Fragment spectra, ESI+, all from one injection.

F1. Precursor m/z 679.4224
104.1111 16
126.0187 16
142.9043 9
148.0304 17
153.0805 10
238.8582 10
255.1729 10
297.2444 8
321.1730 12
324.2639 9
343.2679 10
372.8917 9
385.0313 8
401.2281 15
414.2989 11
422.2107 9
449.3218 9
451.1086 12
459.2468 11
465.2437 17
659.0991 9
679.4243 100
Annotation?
Tentative composition C39H60NaO8+. This ion alone may not settle the call. tR 7.5 min.

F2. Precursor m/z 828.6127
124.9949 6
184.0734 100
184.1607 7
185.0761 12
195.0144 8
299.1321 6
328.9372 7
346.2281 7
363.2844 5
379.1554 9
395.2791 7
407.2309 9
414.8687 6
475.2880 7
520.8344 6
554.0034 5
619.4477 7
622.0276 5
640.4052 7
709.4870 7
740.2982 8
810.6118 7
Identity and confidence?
Likely the lipid PC 38:3;O (C46H86NO9P, [M+H]+). tR 7.5 min.
Annotated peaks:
  395.2791 C23H39O5+
  184.0734 C5H15NO4P+

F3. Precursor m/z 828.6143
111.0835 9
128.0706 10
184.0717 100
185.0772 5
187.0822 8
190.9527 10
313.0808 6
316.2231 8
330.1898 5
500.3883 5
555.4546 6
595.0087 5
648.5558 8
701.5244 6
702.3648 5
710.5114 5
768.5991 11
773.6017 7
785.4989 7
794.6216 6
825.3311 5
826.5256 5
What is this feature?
Likely the lipid PC 38:3;O (C46H86NO9P, [M+H]+). tR 7.6 min.
Annotated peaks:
  773.6017 C44H86O8P+ loss of C2HNO
  710.5114 C40H73NO7P+ loss of C6H14O2
  701.5244 C43H74O5P+ loss of C3H13NO4
  648.5558 C40H74NO5+ loss of C6H13O4P
  555.4546 C33H64O4P+
  500.3883 C28H55NO4P+
  330.1898 C16H28NO6+
  128.0706 C6H10NO2+

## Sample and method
Organism: Oculina patagonica
Mass spectrometer: maXis
Treatment: vibrio coculture in membrane
Setting: 28 °C
Material: coral tissue
Method: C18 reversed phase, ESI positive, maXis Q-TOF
Title: Metabolomes from O. patagonica - V. mediterranei - V. coralliilyticus co-cultures
Repository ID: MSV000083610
